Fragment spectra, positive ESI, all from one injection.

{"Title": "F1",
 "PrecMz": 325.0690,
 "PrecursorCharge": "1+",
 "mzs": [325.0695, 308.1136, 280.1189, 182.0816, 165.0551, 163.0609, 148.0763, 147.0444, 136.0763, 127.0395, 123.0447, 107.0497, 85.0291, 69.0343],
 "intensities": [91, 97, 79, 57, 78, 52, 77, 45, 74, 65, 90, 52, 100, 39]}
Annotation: C13H18KO7+; most likely C13H18O7 as [M+K]+. No structure assigned. Another ion of the same compound would help confirm this. Estimated probability 0.73. RT 0.8 min.
Assigned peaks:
69.0343 = C4H5O+
85.0291 = C4H5O2+
107.0497 = C7H7O+
123.0447 = C7H7O2+
127.0395 = C6H7O3+
147.0444 = C9H7O2+
163.0609 = C6H11O5+
165.0551 = C9H9O3+
325.0695 = C13H18KO7+ precursor

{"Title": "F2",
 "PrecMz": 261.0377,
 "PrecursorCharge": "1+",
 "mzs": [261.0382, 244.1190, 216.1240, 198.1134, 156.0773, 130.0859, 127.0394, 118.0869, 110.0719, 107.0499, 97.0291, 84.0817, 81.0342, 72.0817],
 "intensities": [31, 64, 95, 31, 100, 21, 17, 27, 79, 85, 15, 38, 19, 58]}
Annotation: Low-mass fragments fit 156.0773 C6H10N3O2+, 127.0394 C6H7O3+, 110.0719 C5H8N3+, 107.0499 C7H7O+, 97.0291 C5H5O2+, 84.0817 C5H10N+, 81.0342 C5H5O+. No confident formula. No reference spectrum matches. RT 0.8 min.

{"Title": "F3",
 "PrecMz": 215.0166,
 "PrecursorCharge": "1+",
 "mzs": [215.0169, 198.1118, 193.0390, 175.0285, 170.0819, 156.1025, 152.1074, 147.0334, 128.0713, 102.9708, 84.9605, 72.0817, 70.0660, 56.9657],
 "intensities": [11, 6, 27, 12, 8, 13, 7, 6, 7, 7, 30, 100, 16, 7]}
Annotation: No confident formula. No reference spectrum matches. RT 0.8 min.

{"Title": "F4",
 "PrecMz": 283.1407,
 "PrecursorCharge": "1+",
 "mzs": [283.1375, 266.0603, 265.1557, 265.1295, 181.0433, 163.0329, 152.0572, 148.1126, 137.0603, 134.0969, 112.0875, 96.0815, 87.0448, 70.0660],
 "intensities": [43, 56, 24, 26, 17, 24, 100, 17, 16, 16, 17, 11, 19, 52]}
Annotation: Ion formula C12H19N4O4+; adduct and structure open. A better scan would help confirm this. RT 0.8 min.

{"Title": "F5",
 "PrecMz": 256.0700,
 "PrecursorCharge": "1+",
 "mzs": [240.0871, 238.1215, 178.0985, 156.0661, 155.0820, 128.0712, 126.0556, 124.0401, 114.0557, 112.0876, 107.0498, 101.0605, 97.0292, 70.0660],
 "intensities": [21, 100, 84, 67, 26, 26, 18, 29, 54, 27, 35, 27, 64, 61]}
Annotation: Low-mass fragments fit 126.0556 C6H8NO2+, 124.0401 C6H6NO2+, 114.0557 C5H8NO2+, 112.0876 C5H10N3+, 107.0498 C7H7O+, 101.0605 C5H9O2+, 97.0292 C5H5O2+. No confident formula. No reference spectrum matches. RT 0.8 min.

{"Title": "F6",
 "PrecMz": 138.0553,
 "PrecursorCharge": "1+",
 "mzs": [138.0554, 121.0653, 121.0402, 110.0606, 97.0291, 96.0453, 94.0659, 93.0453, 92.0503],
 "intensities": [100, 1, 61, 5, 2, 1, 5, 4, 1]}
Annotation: Best ion formula, uncertain: C7H8NO2+. RT 0.8 min.

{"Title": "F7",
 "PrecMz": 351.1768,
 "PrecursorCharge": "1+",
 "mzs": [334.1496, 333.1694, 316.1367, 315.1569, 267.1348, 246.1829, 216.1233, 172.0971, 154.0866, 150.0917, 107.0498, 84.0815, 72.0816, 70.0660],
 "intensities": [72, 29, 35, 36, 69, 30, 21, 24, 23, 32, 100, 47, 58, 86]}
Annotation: C14H27N2O8+; most likely C14H26N2O8 as [M+H]+. No structure assigned. Estimated probability 0.84. RT 0.8 min.
Assigned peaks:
70.0660 = C4H8N+
72.0816 = C4H10N+
84.0815 = C5H10N+
107.0498 = C7H7O+
150.0917 = C9H12NO+
154.0866 = C8H12NO2+
172.0971 = C8H14NO3+
216.1233 = C10H18NO4+
267.1348 = C13H19N2O4+ loss of CH8O4
315.1569 = C14H23N2O6+ loss of 2 H2O

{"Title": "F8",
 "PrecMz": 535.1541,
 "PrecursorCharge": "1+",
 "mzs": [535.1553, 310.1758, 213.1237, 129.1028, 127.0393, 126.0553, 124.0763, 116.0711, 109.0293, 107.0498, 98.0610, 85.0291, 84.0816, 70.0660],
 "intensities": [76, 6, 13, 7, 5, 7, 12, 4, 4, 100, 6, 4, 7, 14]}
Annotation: Best ion formula, uncertain: C19H32KN2O13+. Another ion of the same compound would help confirm this. Estimated probability 0.57. RT 0.8 min.
Assigned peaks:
70.0660 = C4H8N+
84.0816 = C5H10N+
85.0291 = C4H5O2+
98.0610 = C5H8NO+
107.0498 = C7H7O+
116.0711 = C5H10NO2+
124.0763 = C7H10NO+
126.0553 = C6H8NO2+
127.0393 = C6H7O3+
129.1028 = C6H13N2O+
213.1237 = C10H17N2O3+
535.1553 = C19H32KN2O13+ precursor

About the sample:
Sample origin: Cyrtopodium glutiniferum
Mass spectrometer: Q Exactive Plus
Preparation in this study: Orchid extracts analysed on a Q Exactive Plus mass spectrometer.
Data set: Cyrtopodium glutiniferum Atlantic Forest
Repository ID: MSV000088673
